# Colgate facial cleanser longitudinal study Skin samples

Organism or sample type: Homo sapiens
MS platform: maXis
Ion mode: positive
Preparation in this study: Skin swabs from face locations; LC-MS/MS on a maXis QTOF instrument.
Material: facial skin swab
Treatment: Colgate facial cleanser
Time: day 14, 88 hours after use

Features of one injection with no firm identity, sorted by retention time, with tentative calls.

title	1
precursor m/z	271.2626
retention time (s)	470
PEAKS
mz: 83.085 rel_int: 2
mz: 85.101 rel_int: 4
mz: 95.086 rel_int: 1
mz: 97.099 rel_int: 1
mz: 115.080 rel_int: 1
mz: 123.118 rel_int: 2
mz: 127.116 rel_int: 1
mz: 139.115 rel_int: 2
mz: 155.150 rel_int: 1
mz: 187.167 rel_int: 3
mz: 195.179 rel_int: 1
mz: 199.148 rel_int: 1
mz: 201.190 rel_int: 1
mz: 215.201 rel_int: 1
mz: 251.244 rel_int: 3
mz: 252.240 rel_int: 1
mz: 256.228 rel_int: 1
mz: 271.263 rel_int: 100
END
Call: Losses from the precursor: C4H8 to 215.201. Assigned ions: 85.101 C6H13+, 83.085 C6H11+. Ion C17H35O2+, likely [M+H]+ of C17H34O2; structure open.

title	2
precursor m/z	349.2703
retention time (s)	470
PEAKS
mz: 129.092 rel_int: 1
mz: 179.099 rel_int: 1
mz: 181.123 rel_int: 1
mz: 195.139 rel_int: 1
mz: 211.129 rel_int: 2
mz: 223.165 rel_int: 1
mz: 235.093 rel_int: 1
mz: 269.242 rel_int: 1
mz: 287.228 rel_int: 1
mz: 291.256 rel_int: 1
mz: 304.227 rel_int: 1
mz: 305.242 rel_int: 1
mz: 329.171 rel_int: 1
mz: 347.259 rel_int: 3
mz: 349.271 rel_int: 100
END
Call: Best ion formula, uncertain: C22H37O3+. A better scan would help confirm this.

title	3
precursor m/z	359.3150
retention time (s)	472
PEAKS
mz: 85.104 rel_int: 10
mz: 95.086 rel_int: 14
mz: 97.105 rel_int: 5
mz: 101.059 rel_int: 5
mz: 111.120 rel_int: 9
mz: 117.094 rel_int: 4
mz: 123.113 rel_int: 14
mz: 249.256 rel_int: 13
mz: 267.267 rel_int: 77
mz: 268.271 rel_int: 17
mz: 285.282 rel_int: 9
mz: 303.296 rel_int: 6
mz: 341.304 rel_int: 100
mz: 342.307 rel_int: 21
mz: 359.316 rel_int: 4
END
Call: Losses from the precursor: H2O to 341.304. Tentatively the lipid MG 18:0 (C21H42O4, [M+H]+). A better scan would help confirm this. Confidence 0.64.

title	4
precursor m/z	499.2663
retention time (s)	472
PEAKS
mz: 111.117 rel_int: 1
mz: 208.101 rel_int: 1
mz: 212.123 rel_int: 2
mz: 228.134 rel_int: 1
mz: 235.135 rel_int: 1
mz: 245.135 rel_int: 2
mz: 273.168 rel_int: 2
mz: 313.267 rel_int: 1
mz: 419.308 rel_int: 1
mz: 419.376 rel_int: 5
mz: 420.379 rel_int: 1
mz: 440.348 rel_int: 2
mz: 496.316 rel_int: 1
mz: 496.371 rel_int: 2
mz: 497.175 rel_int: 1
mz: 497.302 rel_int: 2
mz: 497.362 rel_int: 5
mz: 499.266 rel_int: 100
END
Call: Losses from the precursor: SO3 to 419.308. Small ions: 111.117 C8H15+.

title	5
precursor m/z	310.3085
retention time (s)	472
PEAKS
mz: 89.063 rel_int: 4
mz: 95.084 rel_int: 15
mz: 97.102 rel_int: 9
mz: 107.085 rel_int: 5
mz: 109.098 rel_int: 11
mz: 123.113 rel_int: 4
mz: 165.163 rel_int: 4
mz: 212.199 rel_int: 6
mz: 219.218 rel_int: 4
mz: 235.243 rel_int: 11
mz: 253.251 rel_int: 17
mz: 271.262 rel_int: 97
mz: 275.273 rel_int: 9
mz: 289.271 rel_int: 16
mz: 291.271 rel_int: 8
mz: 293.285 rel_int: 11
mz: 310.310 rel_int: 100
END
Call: Assigned ions: 293.285 C20H37O+, 253.251 C17H33O+, 95.084 C7H11+. Best ion formula, uncertain: C20H40NO+.

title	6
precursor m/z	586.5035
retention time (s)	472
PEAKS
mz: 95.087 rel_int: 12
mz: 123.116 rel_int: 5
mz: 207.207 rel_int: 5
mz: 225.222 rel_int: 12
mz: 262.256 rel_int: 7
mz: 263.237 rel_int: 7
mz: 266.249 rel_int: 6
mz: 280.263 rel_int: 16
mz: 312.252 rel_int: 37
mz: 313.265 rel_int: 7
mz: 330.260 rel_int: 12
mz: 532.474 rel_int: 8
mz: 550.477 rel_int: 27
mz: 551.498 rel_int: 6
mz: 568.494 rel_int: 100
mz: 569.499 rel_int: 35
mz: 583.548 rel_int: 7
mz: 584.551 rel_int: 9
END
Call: Losses from the precursor: H2O to 568.494. Main product ions: 568.494 C34H66NO5+, 312.252 C18H34NO3+. Tentatively the lipid Cer 34:1;O5 (C34H67NO6, [M+H]+). Confidence 0.51.

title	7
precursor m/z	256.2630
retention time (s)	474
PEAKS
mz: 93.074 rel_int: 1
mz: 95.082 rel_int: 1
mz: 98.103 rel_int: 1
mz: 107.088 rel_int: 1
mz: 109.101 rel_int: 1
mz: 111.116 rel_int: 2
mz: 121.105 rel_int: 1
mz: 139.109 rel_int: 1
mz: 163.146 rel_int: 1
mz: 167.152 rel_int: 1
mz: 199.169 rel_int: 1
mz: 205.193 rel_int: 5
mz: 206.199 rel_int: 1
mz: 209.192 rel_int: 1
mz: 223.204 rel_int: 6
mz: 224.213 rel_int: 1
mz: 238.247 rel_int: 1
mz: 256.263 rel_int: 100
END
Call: Main product ions: 111.116 C8H15+, 109.101 C8H13+. Best ion formula, uncertain: C16H34NO+.

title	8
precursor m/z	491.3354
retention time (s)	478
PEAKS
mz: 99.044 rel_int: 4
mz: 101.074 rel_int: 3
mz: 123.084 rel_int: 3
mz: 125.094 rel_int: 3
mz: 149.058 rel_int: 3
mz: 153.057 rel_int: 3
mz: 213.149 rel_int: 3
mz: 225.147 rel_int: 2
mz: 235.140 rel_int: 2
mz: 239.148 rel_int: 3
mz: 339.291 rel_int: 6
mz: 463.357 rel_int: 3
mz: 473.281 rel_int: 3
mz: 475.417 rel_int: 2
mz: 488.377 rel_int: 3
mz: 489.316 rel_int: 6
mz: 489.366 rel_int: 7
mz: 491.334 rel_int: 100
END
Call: No annotation.
